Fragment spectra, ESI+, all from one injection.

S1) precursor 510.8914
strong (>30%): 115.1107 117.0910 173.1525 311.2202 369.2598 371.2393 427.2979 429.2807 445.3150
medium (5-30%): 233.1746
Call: No confident match or formula. It comes off at 482 s.

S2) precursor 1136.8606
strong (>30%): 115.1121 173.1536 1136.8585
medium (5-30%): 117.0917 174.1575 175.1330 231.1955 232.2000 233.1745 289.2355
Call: By mass alone: 117.0917 C6H13O2+, 115.1121 C7H15O+. It comes off at 503 s.

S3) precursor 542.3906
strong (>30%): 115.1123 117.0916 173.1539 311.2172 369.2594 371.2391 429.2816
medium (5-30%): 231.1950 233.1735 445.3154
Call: By mass alone: 117.0916 C6H13O2+, 115.1123 C7H15O+. It comes off at 488 s.

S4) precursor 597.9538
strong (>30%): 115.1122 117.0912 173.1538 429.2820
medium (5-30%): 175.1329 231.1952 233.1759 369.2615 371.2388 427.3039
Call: By mass alone: 115.1122 C7H15O+. It comes off at 507 s.

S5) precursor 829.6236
strong (>30%): 115.1122 [C7H15O+] 117.0908 [C6H13O2+] 173.1532
medium (5-30%): 115.0753 [C6H11O2+] 157.1238 174.1585 175.1323 231.1939 233.1713
weak (<5%): 232.2016
Call: Likely formula C43H88O14 ([M+H]+, ion C43H89O14+). This scan alone may not settle the call. It comes off at 446 s.
Structure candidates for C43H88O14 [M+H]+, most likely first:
  CCCCOC(C)COC(C)COC(C)COC(C)COC(C)COC(C)COC(C)COC(C)COC(C)COC(C)COC(C)COC(C)COC(C)CO: 15%
  CCCCOCC(C)OCC(C)OCC(C)OCC(C)OCC(C)OCC(C)OCC(C)OCC(C)OCC(C)OCC(C)OCC(C)OCC(C)OCC(C)O (in silico): 6%
  CCCCOCCCOCCCOCCCOCCCOCCCOCCCOCCCOCCCOCCCOCCCOCCCOCCCOCCCO: 4%
  other: 75%

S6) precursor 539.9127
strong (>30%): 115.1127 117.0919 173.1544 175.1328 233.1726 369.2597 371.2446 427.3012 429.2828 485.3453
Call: By mass alone: 117.0919 C6H13O2+, 115.1127 C7H15O+. It comes off at 487 s.

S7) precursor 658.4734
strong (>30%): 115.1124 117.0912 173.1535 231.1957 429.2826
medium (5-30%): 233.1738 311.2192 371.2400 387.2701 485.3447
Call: By mass alone: 115.1124 C7H15O+. It comes off at 525 s.

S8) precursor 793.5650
strong (>30%): 793.5648 [precursor]
weak (<5%): 115.1121 [C7H15O+] 173.1539
Call: Likely formula C40H82O13 ([M+Na]+, ion C40H82NaO13+). Another ion of the same compound would help confirm this. It comes off at 435 s.

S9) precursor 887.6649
strong (>30%): 115.1113 [C7H15O+] 117.0921 [C6H13O2+] 173.1538
medium (5-30%): 115.0766 157.1220 [C9H17O2+] 174.1585 175.1329 231.1955 [C13H27O3+] 232.1984 233.1755 [C12H25O4+]
Call: Best ion formula, uncertain: C46H95O15+. This scan alone may not settle the call. It comes off at 456 s.
Structure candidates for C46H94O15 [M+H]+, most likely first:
  CCCCOCC(C)OCC(C)OCC(C)OCC(C)OCC(C)OCC(C)OCC(C)OCC(C)OCC(C)OCC(C)OCC(C)OCC(C)OCC(C)OCC(C)O: 20%
  CCCCOC(C)COC(C)COC(C)COC(C)COC(C)COC(C)COC(C)COC(C)COC(C)COC(C)COC(C)COC(C)COC(C)COC(C)CO: 17%
  other: 63%

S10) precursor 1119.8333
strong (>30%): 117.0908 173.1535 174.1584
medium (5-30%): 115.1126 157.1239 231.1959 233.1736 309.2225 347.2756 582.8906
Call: By mass alone: 115.1126 C7H15O+. It comes off at 503 s.

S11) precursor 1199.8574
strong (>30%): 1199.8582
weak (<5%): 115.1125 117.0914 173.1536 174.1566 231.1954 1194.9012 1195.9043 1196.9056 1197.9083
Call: By mass alone: 117.0914 C6H13O2+, 115.1125 C7H15O+. It comes off at 508 s.

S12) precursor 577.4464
strong (>30%): 117.0908 [C6H13O2+] 173.1541 175.1339 231.1947 [C13H27O3+] 371.2414 429.2801
medium (5-30%): 311.2170 369.2557 387.2663 427.3054 [C24H43O6+]
Call: Best ion formula, uncertain: C35H61O6+. This scan alone may not settle the call. It comes off at 495 s.

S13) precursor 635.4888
strong (>30%): 115.1132 117.0917 [C6H13O2+] 173.1538 231.1958 [C13H27O3+] 311.2145
medium (5-30%): 175.1336 233.1740 [C12H25O4+] 369.2611 371.2412 387.2723 [C21H39O6+]
Call: Best ion formula, uncertain: C38H67O7+. This scan alone may not settle the call. It comes off at 514 s.

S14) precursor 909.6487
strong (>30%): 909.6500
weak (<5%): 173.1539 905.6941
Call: Best ion formula, uncertain: C46H94NaO15+. Another ion of the same compound would help confirm this. It comes off at 458 s.

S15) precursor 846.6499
strong (>30%): 115.1117 [C7H15O+] 173.1537 231.1950 [C13H27O3+] 846.6501 [precursor]
medium (5-30%): 117.0909 [C6H13O2+] 174.1569 175.1323 232.1981 233.1749 [C12H25O4+] 347.2804 [C19H39O5+]
Call: Best ion formula, uncertain: C43H92NO14+. It comes off at 443 s.
Structure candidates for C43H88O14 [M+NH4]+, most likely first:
  CCCCOC(C)COC(C)COC(C)COC(C)COC(C)COC(C)COC(C)COC(C)COC(C)COC(C)COC(C)COC(C)COC(C)CO: 26%
  CCCCOCC(C)OCC(C)OCC(C)OCC(C)OCC(C)OCC(C)OCC(C)OCC(C)OCC(C)OCC(C)OCC(C)OCC(C)OCC(C)O (in silico): 9%
  other: 65%

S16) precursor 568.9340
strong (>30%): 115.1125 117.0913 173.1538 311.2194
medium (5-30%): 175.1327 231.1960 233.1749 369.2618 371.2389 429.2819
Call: By mass alone: 115.1125 C7H15O+. It comes off at 499 s.

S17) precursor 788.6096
strong (>30%): 115.1123 [C7H15O+] 117.0914 [C6H13O2+] 173.1535 231.1930 788.6107 [precursor]
medium (5-30%): 157.1217 [C9H17O2+] 174.1552 175.1325 233.1753 [C12H25O4+] 289.2347
Call: Likely formula C40H82O13 ([M+NH4]+, ion C40H86NO13+). It comes off at 430 s.
Structure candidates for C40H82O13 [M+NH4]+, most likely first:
  CCCCOCC(C)OCC(C)OCC(C)OCC(C)OCC(C)OCC(C)OCC(C)OCC(C)OCC(C)OCC(C)OCC(C)OCC(C)O: 49%
  CCCCOC(C)COC(C)COC(C)COC(C)COC(C)COC(C)COC(C)COC(C)COC(C)COC(C)COC(C)COC(C)CO: 15%
  other: 36%

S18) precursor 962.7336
strong (>30%): 115.1121 [C7H15O+] 173.1537 231.1948 [C13H27O3+] 962.7334 [precursor]
medium (5-30%): 117.0910 [C6H13O2+] 174.1563 175.1330 233.1752 [C12H25O4+] 289.2375 [C16H33O4+]
weak (<5%): 347.2791 [C19H39O5+]
Call: Best ion formula, uncertain: C49H104NO16+. It comes off at 466 s.
Structure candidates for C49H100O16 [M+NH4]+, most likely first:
  CCCCOCC(C)OCC(C)OCC(C)OCC(C)OCC(C)OCC(C)OCC(C)OCC(C)OCC(C)OCC(C)OCC(C)OCC(C)OCC(C)OCC(C)OCC(C)O (in silico): 13%
  other: 87%

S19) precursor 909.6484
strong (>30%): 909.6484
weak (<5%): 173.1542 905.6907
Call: Best ion formula, uncertain: C46H94NaO15+. Likely class: Organooxygen compounds. Another ion of the same compound would help confirm this. It comes off at 459 s.

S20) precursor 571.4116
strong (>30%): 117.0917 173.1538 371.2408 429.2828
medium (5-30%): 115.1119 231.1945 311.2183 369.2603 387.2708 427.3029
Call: By mass alone: 117.0917 C6H13O2+. It comes off at 498 s.

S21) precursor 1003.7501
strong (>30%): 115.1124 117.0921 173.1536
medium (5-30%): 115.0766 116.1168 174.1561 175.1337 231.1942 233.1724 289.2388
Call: By mass alone: 117.0921 C6H13O2+, 115.1124 C7H15O+. It comes off at 481 s.

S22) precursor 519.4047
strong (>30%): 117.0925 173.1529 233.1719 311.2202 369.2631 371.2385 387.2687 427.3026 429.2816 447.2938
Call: Best ion formula, uncertain: C32H55O5+. This scan alone may not settle the call. Much of the strong signal is not assigned to this ion. It comes off at 476 s.

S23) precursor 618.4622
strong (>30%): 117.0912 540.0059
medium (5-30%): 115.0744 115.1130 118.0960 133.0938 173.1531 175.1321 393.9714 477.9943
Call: Not annotated. It comes off at 520 s.

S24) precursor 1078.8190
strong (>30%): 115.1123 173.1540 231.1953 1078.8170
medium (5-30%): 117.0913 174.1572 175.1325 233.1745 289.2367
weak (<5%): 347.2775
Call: By mass alone: 117.0913 C6H13O2+, 115.1123 C7H15O+. It comes off at 492 s.

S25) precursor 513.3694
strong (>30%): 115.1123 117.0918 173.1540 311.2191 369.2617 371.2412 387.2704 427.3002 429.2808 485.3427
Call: By mass alone: 117.0918 C6H13O2+, 115.1123 C7H15O+. It comes off at 478 s.

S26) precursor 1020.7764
strong (>30%): 115.1124 [C7H15O+] 173.1539 231.1955 [C13H27O3+] 1020.7748 [precursor]
medium (5-30%): 117.0912 [C6H13O2+] 174.1570 175.1323 232.1986 233.1737 [C12H25O4+] 289.2365 [C16H33O4+]
Call: Best ion formula, uncertain: C52H110NO17+. It comes off at 478 s.
Structure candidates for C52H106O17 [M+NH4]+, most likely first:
  CCCCOCC(C)OCC(C)OCC(C)OCC(C)OCC(C)OCC(C)OCC(C)OCC(C)OCC(C)OCC(C)OCC(C)OCC(C)OCC(C)OCC(C)OCC(C)OCC(C)O: 48%
  other: 52%

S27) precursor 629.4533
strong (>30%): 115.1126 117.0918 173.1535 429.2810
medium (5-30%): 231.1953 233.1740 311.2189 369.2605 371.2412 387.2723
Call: By mass alone: 117.0918 C6H13O2+, 115.1126 C7H15O+. It comes off at 516 s.

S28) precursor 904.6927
strong (>30%): 115.1113 [C7H15O+] 173.1546 231.1951 [C13H27O3+] 904.6918 [precursor]
medium (5-30%): 117.0913 [C6H13O2+] 174.1561 175.1321 232.1942 233.1762 [C12H25O4+] 289.2379 [C16H33O4+]
Call: Best ion formula, uncertain: C46H98NO15+. It comes off at 454 s.
Structure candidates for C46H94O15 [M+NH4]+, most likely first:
  CCCCOCC(C)OCC(C)OCC(C)OCC(C)OCC(C)OCC(C)OCC(C)OCC(C)OCC(C)OCC(C)OCC(C)OCC(C)OCC(C)OCC(C)O: 43%
  CCCCOC(C)COC(C)COC(C)COC(C)COC(C)COC(C)COC(C)COC(C)COC(C)COC(C)COC(C)COC(C)COC(C)COC(C)CO: 9%
  other: 48%

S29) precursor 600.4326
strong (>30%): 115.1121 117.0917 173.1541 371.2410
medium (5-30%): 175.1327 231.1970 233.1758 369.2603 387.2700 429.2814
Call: By mass alone: 117.0917 C6H13O2+, 115.1121 C7H15O+. It comes off at 507 s.

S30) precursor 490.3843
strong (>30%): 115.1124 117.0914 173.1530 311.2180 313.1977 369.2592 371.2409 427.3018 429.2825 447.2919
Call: By mass alone: 117.0914 C6H13O2+, 115.1124 C7H15O+. It comes off at 470 s.

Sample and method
Organism or sample type: Homo sapiens
Mass spectrometer: maXis
Extract: methanol 100%
Method: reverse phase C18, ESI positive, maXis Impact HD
Material: axilla skin swab
Side: Left
Treatment: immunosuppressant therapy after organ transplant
Time: clinic visit
Clinical group: transplant recipients, chronic illness
Title: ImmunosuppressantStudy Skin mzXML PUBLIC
